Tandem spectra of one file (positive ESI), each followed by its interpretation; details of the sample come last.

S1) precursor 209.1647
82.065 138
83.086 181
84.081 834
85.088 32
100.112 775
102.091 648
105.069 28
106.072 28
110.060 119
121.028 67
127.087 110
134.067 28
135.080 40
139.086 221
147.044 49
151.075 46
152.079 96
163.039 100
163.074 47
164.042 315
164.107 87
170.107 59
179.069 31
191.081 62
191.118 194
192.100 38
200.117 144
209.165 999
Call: Fragments with one fitting formula: 164.107 C10H14NO+, 139.086 C7H11N2O+, 127.087 C6H11N2O+, 110.060 C6H8NO+, 102.091 C5H12NO+, 100.112 C6H14N+, 84.081 C5H10N+, 83.086 C6H11+, 82.065 C5H8N+. Often a marker: 84.081 (lysine or pipecolate immonium); isomers are possible. RT = 3.0 min

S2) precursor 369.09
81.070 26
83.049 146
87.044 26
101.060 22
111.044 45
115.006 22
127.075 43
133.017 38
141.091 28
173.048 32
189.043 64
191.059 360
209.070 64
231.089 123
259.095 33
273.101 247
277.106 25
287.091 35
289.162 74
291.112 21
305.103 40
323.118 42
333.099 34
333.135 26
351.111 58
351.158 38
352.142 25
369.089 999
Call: Likely metal adduct ion. (p = 0.53). RT = 3.1 min

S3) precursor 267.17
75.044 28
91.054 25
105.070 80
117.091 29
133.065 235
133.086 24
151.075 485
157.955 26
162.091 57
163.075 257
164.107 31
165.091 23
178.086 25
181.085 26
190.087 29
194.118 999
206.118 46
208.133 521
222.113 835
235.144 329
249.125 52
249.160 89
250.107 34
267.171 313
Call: Fragments with one fitting formula: 105.070 C8H9+. RT = 3.2 min

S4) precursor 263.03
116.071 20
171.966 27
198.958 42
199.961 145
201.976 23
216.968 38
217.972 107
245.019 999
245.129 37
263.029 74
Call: Unknown. RT = 3.1 min

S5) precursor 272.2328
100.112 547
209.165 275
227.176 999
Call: Fragments with one fitting formula: 100.112 C6H14N+. RT = 3.0 min

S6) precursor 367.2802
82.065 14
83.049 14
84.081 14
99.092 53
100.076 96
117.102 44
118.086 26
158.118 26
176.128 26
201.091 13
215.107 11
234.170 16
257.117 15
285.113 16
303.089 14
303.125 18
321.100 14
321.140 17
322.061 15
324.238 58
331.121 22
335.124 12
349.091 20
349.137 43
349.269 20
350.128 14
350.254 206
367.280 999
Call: Fragments with one fitting formula: 158.118 C8H16NO2+, 118.086 C5H12NO2+, 117.102 C5H13N2O+, 100.076 C5H10NO+, 99.092 C5H11N2+, 84.081 C5H10N+, 83.049 C5H7O+, 82.065 C5H8N+. RT = 3.1 min

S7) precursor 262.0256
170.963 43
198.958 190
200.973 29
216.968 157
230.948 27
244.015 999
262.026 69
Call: No confident match or formula. RT = 3.0 min

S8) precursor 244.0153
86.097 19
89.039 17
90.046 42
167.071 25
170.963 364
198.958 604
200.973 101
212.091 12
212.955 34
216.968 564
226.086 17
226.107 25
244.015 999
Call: Likely inorganic or metal-containing ion. (p = 0.80). RT = 3.1 min

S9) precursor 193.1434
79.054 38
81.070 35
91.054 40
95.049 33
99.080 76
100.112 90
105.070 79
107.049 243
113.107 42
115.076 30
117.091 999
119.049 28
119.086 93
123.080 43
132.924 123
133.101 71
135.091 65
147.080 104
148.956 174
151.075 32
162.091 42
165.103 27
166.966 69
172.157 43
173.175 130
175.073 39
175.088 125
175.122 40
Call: Fragments with one fitting formula: 135.091 C8H11N2+, 117.091 C6H13O2+, 100.112 C6H14N+. RT = 3.2 min

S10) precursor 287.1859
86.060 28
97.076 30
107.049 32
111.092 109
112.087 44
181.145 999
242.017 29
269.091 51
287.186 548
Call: Fragments with one fitting formula: 111.092 C6H11N2+. RT = 3.0 min

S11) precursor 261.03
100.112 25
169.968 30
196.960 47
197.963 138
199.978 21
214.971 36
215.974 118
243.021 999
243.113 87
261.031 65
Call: Unknown. RT = 3.2 min

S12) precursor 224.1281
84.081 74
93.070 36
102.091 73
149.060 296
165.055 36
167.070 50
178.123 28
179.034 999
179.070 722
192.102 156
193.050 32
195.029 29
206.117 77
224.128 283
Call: Fragments with one fitting formula: 102.091 C5H12NO+, 84.081 C5H10N+. RT = 3.0 min

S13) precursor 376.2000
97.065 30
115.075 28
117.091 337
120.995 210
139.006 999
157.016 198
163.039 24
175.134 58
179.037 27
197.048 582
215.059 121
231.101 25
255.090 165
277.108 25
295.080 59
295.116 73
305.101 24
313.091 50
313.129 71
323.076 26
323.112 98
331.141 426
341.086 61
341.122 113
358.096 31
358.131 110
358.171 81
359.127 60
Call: Fragments with one fitting formula: 117.091 C6H13O2+. RT = 3.1 min

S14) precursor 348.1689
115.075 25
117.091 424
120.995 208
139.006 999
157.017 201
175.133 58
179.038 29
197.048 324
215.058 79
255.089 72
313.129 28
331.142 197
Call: Fragments with one fitting formula: 117.091 C6H13O2+. RT = 3.1 min

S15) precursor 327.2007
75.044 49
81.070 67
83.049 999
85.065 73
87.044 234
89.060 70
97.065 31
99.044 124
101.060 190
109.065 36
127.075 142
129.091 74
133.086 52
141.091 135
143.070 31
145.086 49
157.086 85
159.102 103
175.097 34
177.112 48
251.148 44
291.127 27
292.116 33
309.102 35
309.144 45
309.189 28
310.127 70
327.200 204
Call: Fragments with one fitting formula: 159.102 C8H15O3+, 157.086 C8H13O3+, 141.091 C8H13O2+, 133.086 C6H13O3+, 129.091 C7H13O2+, 127.075 C7H11O2+, 101.060 C5H9O2+, 99.044 C5H7O2+, 89.060 C4H9O2+, 87.044 C4H7O2+, 85.065 C5H9O+, 83.049 C5H7O+, 81.070 C6H9+. RT = 3.1 min

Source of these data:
Source given for the study: environmental samples
Acquired on: Q Exactive
Preparation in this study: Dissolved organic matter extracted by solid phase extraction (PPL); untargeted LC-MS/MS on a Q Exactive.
Extract: solid phase extraction PPL
Material: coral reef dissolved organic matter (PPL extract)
Setting: coral reef incubation experiment
Title: Coral reef DOM - REACTOME Hawaii 2017
Tags: Coral, Incubation, Marine DOM
Accession: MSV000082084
